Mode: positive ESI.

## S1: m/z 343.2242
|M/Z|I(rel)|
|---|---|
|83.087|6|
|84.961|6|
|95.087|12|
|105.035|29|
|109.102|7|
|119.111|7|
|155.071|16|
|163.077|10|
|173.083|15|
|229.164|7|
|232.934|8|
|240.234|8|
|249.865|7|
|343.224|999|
Best ion formula, uncertain: C20H32NaO3+. Retention 6.1 min.

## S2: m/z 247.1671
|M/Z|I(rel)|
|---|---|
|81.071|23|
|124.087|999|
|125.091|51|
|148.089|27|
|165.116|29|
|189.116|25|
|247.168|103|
Best ion formula, uncertain: C12H19N6+. Retention 6.1 min.
Peak assignments: m/z 124.087 C6H10N3+; m/z 247.168 precursor

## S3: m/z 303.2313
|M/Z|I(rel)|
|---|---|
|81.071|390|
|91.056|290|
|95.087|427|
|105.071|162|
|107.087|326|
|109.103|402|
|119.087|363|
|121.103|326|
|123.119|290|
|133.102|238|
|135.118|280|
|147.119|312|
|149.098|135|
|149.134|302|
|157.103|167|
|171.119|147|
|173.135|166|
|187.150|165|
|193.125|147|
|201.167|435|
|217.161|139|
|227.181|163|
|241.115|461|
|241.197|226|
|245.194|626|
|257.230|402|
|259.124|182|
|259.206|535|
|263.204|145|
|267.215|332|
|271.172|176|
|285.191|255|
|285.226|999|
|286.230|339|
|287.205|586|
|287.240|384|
Low-mass fragments fit 133.102 C10H13+, 107.087 C8H11+. Retention 6.1 min.

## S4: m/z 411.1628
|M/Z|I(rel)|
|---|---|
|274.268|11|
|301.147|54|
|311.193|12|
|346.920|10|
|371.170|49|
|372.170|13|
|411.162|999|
Best ion formula, uncertain: C18H28NaO9+. This ion alone may not settle the call. Retention 6.1 min.

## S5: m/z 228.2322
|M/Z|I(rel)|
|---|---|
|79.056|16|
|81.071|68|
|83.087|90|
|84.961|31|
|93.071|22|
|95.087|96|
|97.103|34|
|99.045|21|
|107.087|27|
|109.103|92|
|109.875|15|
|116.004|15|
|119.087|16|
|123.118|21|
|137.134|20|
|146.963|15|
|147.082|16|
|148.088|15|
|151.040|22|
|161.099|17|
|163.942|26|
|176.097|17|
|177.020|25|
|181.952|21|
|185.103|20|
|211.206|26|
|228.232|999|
Best ion formula, uncertain: C14H30NO+. Retention 6.1 min.

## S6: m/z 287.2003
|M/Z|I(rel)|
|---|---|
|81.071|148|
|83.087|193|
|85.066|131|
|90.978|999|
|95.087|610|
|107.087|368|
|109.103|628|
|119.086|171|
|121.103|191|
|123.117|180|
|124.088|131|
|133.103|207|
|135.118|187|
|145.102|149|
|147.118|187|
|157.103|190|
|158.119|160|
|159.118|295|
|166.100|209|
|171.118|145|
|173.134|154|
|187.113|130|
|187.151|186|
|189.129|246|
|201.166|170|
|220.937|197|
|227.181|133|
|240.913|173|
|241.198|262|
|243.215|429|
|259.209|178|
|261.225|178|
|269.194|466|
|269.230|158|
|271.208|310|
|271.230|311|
Low-mass fragments fit 171.118 C13H15+, 159.118 C12H15+, 157.103 C12H13+, 147.118 C11H15+, 145.102 C11H13+, 123.117 C9H15+, 119.086 C9H11+, 81.071 C6H9+. Retention 6.1 min.

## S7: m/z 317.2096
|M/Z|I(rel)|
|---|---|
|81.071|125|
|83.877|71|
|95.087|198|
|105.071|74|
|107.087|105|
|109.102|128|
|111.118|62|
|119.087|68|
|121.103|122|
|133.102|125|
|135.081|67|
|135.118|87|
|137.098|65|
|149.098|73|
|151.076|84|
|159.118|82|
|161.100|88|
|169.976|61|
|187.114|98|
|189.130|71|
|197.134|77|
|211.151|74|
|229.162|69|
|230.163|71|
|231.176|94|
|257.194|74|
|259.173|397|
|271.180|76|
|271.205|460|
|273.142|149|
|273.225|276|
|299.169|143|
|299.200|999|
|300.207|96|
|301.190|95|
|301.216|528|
Neutral losses: H2O to 299.200, CH2O2 to 271.205. Formula candidates: C20H29O3+ 0.88; C18H30NaO3+ 0.11. If C20H29O3+: fragments: 299.200 C20H27O2+, 271.205 C19H27O+, 231.176 C16H23O+, 151.076 C9H11O2+, 135.118 C10H15+, 135.081 C9H11O+, 133.102 C10H13+, 121.103 C9H13+, 119.087 C9H11+, 111.118 C8H15+, 109.102 C8H13+, 107.087 C8H11+, 105.071 C8H9+, 95.087 C7H11+, 81.071 C6H9+. Retention 6.1 min.

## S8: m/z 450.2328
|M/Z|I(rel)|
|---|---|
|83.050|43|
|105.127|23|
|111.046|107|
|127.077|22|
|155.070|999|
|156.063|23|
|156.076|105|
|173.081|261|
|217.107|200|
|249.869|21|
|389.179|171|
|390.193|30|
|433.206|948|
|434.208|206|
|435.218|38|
Composition C20H36NO10+; not identified further. This ion alone may not settle the call. Retention 6.1 min.

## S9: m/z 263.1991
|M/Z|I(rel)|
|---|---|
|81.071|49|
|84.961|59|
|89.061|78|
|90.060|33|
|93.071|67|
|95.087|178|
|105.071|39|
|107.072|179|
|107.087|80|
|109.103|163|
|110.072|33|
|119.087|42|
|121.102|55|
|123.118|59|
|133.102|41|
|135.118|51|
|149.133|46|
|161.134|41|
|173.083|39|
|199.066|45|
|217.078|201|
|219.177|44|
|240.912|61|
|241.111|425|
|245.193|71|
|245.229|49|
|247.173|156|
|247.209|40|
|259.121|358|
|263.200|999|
Best ion formula, uncertain: C15H28NaO2+. This ion alone may not settle the call. Some main peaks are unassigned, so the spectrum may be mixed. Retention 6.1 min.

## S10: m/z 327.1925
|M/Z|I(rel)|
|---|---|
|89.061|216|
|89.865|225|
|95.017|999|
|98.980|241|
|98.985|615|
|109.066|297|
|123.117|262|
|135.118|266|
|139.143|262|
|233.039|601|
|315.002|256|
Low-mass fragments fit 123.117 C9H15+, 109.066 C7H9O+, 89.061 C4H9O2+. Possible markers: 89.061 (polyethylene glycol unit). Retention 6.1 min.

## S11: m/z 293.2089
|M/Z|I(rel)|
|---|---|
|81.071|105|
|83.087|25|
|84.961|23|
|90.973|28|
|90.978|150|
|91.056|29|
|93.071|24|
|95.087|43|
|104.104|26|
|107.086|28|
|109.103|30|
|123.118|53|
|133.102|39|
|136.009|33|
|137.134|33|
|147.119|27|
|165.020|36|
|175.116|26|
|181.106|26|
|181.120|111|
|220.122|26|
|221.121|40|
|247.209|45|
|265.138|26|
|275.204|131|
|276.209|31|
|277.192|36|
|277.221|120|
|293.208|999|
Best ion formula, uncertain: C16H30NaO3+. This ion alone may not settle the call. Retention 6.1 min.

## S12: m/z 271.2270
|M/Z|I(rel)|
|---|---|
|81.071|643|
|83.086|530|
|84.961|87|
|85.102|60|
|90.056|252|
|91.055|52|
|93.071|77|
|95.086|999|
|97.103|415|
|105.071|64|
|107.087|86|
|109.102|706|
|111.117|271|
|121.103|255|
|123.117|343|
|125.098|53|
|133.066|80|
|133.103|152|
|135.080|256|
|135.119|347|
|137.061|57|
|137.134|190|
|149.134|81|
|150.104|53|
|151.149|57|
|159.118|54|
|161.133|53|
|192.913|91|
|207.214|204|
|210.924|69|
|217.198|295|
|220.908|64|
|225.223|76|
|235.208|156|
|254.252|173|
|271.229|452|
C16H31O3+; most likely C16H30O3 as [M+H]+. No structure assigned. A better scan would help confirm this. Retention 6.1 min.
Peak assignments: m/z 83.086 C6H11+; m/z 85.102 C6H13+; m/z 91.055 C7H7+; m/z 93.071 C7H9+; m/z 95.086 C7H11+; m/z 105.071 C8H9+; m/z 107.087 C8H11+; m/z 109.102 C8H13+; m/z 111.117 C8H15+; m/z 123.117 C9H15+; m/z 135.080 C9H11O+; m/z 151.149 C11H19+; m/z 225.223 C15H29O+ loss of CH2O2; m/z 271.229 precursor

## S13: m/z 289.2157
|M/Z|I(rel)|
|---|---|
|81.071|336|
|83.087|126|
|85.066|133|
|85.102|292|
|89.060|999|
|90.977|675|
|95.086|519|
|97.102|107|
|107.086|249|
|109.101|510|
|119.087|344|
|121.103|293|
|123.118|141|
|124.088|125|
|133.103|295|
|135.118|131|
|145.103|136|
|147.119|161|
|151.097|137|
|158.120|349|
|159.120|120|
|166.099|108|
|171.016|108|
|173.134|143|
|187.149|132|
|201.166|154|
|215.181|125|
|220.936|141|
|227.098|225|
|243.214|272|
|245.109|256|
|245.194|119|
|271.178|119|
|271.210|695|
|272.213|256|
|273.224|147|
Low-mass fragments fit 145.103 C11H13+, 135.118 C10H15+, 123.118 C9H15+, 109.101 C8H13+, 107.086 C8H11+, 97.102 C7H13+, 95.086 C7H11+, 89.060 C4H9O2+, 85.102 C6H13+, 85.066 C5H9O+, 83.087 C6H11+, 81.071 C6H9+. Possible markers: 89.060 (polyethylene glycol unit). Retention 6.1 min.

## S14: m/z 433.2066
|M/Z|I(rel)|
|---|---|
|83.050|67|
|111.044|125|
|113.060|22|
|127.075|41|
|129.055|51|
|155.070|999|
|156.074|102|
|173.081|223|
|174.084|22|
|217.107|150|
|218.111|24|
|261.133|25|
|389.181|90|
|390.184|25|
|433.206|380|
[M+H]+ of C20H32O10; best candidate, uncertain: 1,4,7,14,17,20-hexaoxacyclohexacosane-8,13,21,26-tetrone, O=C1CCCCC(=O)OCCOCCOC(=O)CCCCC(=O)OCCOCCO1. Class: Carboxylic acids and derivatives. Retention 6.1 min.
Peak assignments: m/z 83.050 C5H7O+; m/z 111.044 C6H7O2+; m/z 127.075 C7H11O2+; m/z 129.055 C6H9O3+; m/z 155.070 C8H11O3+; m/z 173.081 C8H13O4+; m/z 217.107 C10H17O5+; m/z 389.181 C18H29O9+ loss of C2H4O; m/z 433.206 precursor
Candidates for C20H32O10 [M+H]+, with the chance of each: 1,4,7,14,17,20-hexaoxacyclohexacosane-8,13,21,26-tetrone, O=C1CCCCC(=O)OCCOCCOC(=O)CCCCC(=O)OCCOCCO1 (0.67); none of these (0.33)

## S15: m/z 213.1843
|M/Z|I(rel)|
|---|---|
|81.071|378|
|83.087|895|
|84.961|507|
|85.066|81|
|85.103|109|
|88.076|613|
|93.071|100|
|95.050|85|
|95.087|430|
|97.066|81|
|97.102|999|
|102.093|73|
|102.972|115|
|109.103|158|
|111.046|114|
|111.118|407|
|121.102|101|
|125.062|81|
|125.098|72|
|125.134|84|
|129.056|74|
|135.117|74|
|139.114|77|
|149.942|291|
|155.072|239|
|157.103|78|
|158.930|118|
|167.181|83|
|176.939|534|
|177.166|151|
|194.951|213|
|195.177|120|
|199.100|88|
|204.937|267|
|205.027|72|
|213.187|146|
Composition C13H25O2+; not identified further. Retention 6.1 min.

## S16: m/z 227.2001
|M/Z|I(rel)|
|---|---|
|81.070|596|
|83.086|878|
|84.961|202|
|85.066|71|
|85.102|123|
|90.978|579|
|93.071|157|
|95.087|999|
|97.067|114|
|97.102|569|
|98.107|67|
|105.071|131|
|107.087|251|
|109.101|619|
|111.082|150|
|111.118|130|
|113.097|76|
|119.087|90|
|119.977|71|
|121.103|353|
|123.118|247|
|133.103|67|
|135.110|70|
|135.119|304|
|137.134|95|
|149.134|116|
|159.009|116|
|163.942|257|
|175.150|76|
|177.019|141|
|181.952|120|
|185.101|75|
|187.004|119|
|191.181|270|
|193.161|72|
C14H27O2+; most likely C14H26O2 as [M+H]+. No structure assigned. Retention 6.1 min.

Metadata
Species: Homo sapiens
Instrument: Q Exactive
Study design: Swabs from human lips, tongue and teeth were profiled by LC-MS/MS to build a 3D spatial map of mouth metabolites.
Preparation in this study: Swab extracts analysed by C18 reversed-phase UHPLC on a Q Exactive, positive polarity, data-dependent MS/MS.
Material: mouth swab
Method: C18 RP-UHPLC, Q Exactive, positive mode
Title: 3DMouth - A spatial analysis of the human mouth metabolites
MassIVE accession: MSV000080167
